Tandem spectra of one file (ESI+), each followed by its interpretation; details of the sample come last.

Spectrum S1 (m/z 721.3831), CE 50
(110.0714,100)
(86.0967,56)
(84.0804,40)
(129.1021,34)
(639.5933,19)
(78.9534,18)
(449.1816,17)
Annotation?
Low-mass fragments fit 129.1021 C6H13N2O+, 110.0714 C5H8N3+, 86.0967 C5H12N+, 84.0804 C5H10N+. Often a marker: 110.0714 (histidine immonium), 86.0967 (leucine or isoleucine immonium), 84.0804 (lysine or pipecolate immonium); isomers are possible. No confident formula. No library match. Eluted at 814 s.

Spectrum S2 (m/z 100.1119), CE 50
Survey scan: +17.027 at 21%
(100.1120,100) C6H14N+ (precursor)
(55.0543,20) C4H7+ loss of C2H7N
(83.0854,14) C6H11+ loss of NH3
(44.0496,6) C2H6N+ loss of C4H8
Which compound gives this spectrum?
Likely formula C6H13N ([M+H]+, ion C6H14N+). Eluted at 814 s.
Structure candidates for C6H13N [M+H]+, most likely first: Cyclohexylamine, NC1CCCCC1, p=0.16; CC1CCCCN1, p=0.07; other, p=0.77

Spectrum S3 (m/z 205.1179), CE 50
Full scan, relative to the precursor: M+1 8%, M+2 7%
(84.0808,100) C5H10N+
(130.0856,18) C6H12NO2+ loss of C2H5NO2
(84.6204,12)
(129.2102,12)
(83.4856,11)
(61.3737,11)
What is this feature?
Likely formula C8H16N2O4 ([M+H]+, ion C8H17N2O4+). Likely class: Carboxylic acids and derivatives. Eluted at 811 s.
Structure candidates for C8H16N2O4 [M+H]+, most likely first: CML - carboxymethyl lysine, NC(CCCCNCC(=O)O)C(=O)O, p=0.28; other, p=0.72

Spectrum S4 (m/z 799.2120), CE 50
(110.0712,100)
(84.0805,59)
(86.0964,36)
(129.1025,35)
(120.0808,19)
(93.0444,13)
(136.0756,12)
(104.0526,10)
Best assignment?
Low-mass fragments fit 136.0756 C8H10NO+, 129.1025 C6H13N2O+, 120.0808 C8H10N+, 110.0712 C5H8N3+, 93.0444 C5H5N2+, 86.0964 C5H12N+, 84.0805 C5H10N+. Often a marker: 120.0808 (phenylalanine immonium), 110.0712 (histidine immonium), 86.0964 (leucine or isoleucine immonium); isomers are possible. No confident formula. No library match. The spectrum may be mixed. Eluted at 810 s.

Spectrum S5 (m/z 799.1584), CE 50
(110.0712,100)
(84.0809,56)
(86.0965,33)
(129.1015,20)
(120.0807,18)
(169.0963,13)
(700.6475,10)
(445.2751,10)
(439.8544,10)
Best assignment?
Low-mass fragments fit 120.0807 C8H10N+, 110.0712 C5H8N3+, 86.0965 C5H12N+, 84.0809 C5H10N+. Often a marker: 120.0807 (phenylalanine immonium), 110.0712 (histidine immonium), 86.0965 (leucine or isoleucine immonium); isomers are possible. No confident formula. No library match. Eluted at 812 s.

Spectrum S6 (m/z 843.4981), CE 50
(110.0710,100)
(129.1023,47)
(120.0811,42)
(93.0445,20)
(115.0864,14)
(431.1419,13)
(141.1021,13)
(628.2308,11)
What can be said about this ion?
Low-mass fragments fit 141.1021 C7H13N2O+, 129.1023 C6H13N2O+, 120.0811 C8H10N+, 115.0864 C5H11N2O+, 110.0710 C5H8N3+, 93.0445 C5H5N2+. Often a marker: 120.0811 (phenylalanine immonium), 110.0710 (histidine immonium); isomers are possible. No confident formula. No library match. The spectrum may be mixed. Eluted at 810 s.

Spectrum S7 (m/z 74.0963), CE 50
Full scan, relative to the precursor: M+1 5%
(74.0963,100) C4H12N+ (precursor)
(46.0650,11) C2H8N+ loss of C2H4
(56.0494,1)
What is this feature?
Ion formula C4H12N+; adduct and structure open. Likely class: Organonitrogen compounds. Eluted at 812 s.

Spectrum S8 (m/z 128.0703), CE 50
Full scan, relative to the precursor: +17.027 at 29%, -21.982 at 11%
(128.0709,100) C6H10NO2+ (precursor)
(82.0653,82) C5H8N+ loss of CH2O2
(55.0543,24) C4H7+ loss of C2H3NO2
(56.5240,18)
(75.3923,15)
(103.3103,14)
Annotation?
Ion formula C6H10NO2+; adduct and structure open. Eluted at 813 s.
Structure candidates, most likely first: O=C(O)C1=NCCCC1 as [M+H]+, p=0.31; Isoguvacine, O=C(O)C1=CCNCC1 as [M+H]+, p=0.07; O=C(O)C1CCC(O)CN1 as [M+H-H2O]+, p=0.04; 4-Methylene-proline, C=C1CNC(C(=O)O)C1 as [M+H]+, p=0.04; other, p=0.54

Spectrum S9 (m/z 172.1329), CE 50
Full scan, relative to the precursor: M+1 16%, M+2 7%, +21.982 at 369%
(67.0543,100) C5H7+
(109.1013,76) C8H13+ loss of CH5NO2
(65.7786,39)
(68.3775,38)
(108.8716,34)
(44.1008,32)
What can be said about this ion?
Ion formula C9H18NO2+; adduct and structure open. Eluted at 814 s.

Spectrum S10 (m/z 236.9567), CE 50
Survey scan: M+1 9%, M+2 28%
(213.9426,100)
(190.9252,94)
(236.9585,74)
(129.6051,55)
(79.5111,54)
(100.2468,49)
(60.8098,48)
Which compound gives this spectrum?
Likely inorganic or metal-containing ion. A better scan would help confirm this. Eluted at 810 s.

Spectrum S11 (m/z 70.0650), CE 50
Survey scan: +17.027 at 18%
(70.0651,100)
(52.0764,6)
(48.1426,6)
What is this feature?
Ion formula C4H8N+; adduct and structure open. May be an in-source fragment. Eluted at 810 s.

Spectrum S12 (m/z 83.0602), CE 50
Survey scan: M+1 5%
(42.0338,100) C2H4N+ loss of C2H3N
(83.0603,27) C4H7N2+ (precursor)
What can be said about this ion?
Ion formula C4H7N2+; adduct and structure open. A better scan would help confirm this. Eluted at 812 s.

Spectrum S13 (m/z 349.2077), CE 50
(137.0457,100) C5H5N4O+
(130.0866,32) C6H12NO2+
(129.1015,13) C6H13N2O+
(84.0808,13) C5H10N+
(63.9362,10)
(283.1066,9)
Which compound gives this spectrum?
Likely formula C14H28N4O6 ([M+H]+, ion C14H29N4O6+). The spectrum may be mixed. Eluted at 815 s.
Structure candidates for C14H28N4O6 [M+H]+, most likely first: Thr-Thr-Lys, CC(O)C(N)C(=O)NC(C(=O)NC(CCCCN)C(=O)O)C(C)O, p=0.43; other, p=0.57

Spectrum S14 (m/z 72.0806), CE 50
(72.0807,100) C4H10N+ (precursor)
(55.0540,39) C4H7+ loss of NH3
(56.9467,12)
(70.2366,9)
Identity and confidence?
Ion formula C4H10N+; adduct and structure open. A better scan would help confirm this. Eluted at 811 s.

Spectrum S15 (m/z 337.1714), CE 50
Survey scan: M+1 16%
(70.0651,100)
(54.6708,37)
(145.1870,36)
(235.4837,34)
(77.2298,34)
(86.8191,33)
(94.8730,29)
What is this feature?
Ion formula C12H25N4O7+; adduct and structure open. A better scan would help confirm this. Some main peaks are unassigned, so the spectrum may be mixed. Eluted at 814 s.

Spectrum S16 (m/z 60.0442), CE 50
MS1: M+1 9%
(60.0443,100) C2H6NO+ (precursor)
(43.0178,37) C2H3O+ loss of NH3
(42.0337,3) C2H4N+ loss of H2O
Annotation?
Ion formula C2H6NO+; adduct and structure open. Likely class: Carboximidic acids and derivatives. Eluted at 811 s.

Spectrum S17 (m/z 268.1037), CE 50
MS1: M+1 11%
(136.0616,100) C5H6N5+
(171.7981,10)
(56.9815,10)
(145.7444,10)
(95.7465,9)
(71.4638,9)
(69.5698,9)
(67.2984,9)
(97.4015,8)
What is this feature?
Ion formula C10H14N5O4+; adduct and structure open. Eluted at 814 s.
Structure candidates for C10H13N5O4 [M+H]+, most likely first: 2-(hydroxymethyl)-5-(2-imino-1H-purin-9-yl)oxolane-3,4-diol, N=c1nc2c(c[nH]1)ncn2C1OC(CO)C(O)C1O, p=0.18; 2-(6-aminopurin-9-yl)oxane-3,4,5-triol, Nc1ncnc2c1ncn2C1OCC(O)C(O)C1O, p=0.05; Adenosine, Nc1ncnc2c1ncn2C1OC(CO)C(O)C1O, p=0.05; other, p=0.72

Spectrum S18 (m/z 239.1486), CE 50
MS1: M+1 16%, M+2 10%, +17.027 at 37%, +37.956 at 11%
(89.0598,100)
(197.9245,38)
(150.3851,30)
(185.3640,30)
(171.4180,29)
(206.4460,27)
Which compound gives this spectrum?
Ion formula C10H23O6+; adduct and structure open. A better scan would help confirm this. Eluted at 815 s.

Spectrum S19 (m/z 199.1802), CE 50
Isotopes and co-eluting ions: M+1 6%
(74.0966,100) C4H12N+
(49.3055,39)
(112.8024,36)
What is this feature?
Likely formula C11H22N2O ([M+H]+, ion C11H23N2O+). A better scan would help confirm this. Eluted at 814 s.
Structure candidates for C11H22N2O [M+H]+, most likely first: 3-cyclohexyl-1,1-diethylurea, CCN(CC)C(=O)NC1CCCCC1, p=0.30; other, p=0.70

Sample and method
Species: Homo sapiens (uninfected)
MS platform: Thermo Orbitrap Exploris 240
Sample metadata: health: uninfected; time: 12 h; treatment: vehicle (DMSO); material: red blood cells; chromatography: HILIC; Atlantis Premier BEH Z-HILIC (100 x 2.1mm, 1.7um)
Study: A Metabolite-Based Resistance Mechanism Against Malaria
